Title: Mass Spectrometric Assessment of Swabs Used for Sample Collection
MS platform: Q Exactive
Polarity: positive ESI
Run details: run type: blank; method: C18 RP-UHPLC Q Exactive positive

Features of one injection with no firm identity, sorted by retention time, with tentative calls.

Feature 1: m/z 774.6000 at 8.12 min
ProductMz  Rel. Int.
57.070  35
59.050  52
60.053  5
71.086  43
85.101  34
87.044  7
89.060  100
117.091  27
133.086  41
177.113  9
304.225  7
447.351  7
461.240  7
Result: Low-mass fragments fit 133.086 C6H13O3+, 117.091 C6H13O2+, 89.060 C4H9O2+, 87.044 C4H7O2+, 85.101 C6H13+, 71.086 C5H11+, 59.050 C3H7O+, 57.070 C4H9+. Formula: undetermined. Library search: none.

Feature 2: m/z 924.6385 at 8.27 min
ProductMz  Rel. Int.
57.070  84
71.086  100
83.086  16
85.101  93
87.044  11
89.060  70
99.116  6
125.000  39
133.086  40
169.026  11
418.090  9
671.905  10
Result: [M+NH4]+ of C44H91O16P; a weak lead is CCCCCCCCCCOCCOCCOCCOCCOCCOCCOP(=O)(O)OCCOCCOCCOCCOCCOCCOCCCCCCCCCC or something close to it. (p = 0.53).
Ranked candidates for C44H91O16P [M+NH4]+: CCCCCCCCCCOCCOCCOCCOCCOCCOCCOP(=O)(O)OCCOCCOCCOCCOCCOCCOCCCCCCCCCC, p=0.53; none of these, p=0.47
Peaks: 57.070: C4H9+; 71.086: C5H11+; 83.086: C6H11+; 85.101: C6H13+; 87.044: C4H7O2+; 89.060: C4H9O2+; 99.116: C7H15+; 125.000: C2H6O4P+; 133.086: C6H13O3+; 169.026: C4H10O5P+

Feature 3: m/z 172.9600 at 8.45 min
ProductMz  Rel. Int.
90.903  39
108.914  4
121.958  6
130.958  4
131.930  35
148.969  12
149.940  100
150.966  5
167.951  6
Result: Likely inorganic or metal-containing ion. (p = 0.80)

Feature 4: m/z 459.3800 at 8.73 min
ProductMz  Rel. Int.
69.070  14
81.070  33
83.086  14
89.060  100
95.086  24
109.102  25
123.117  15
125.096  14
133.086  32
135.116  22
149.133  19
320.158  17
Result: Low-mass fragments fit 149.133 C11H17+, 135.116 C10H15+, 133.086 C6H13O3+, 125.096 C8H13O+, 123.117 C9H15+, 109.102 C8H13+, 95.086 C7H11+, 89.060 C4H9O2+, 83.086 C6H11+, 81.070 C6H9+, 69.070 C5H9+. Ranked ion formulas (unconfirmed): C25H51N2O5+ (score 0.49, explains 93%). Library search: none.

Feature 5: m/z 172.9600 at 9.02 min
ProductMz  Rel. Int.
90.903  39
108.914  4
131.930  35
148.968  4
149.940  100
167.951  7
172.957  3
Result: Likely inorganic or metal-containing ion. (p = 0.80)

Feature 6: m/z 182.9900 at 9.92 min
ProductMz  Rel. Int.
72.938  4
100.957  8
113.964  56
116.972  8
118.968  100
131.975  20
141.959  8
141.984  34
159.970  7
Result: Likely inorganic or metal-containing ion. (p = 0.80)

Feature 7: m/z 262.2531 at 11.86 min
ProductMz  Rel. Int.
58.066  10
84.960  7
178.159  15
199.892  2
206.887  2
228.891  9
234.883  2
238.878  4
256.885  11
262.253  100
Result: Ion formula probably C18H32N+.

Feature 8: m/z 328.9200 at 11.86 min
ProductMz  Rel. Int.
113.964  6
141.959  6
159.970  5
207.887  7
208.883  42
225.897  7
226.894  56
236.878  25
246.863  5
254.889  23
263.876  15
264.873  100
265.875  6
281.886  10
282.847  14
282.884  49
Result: Likely inorganic or metal-containing ion. (p = 0.80)
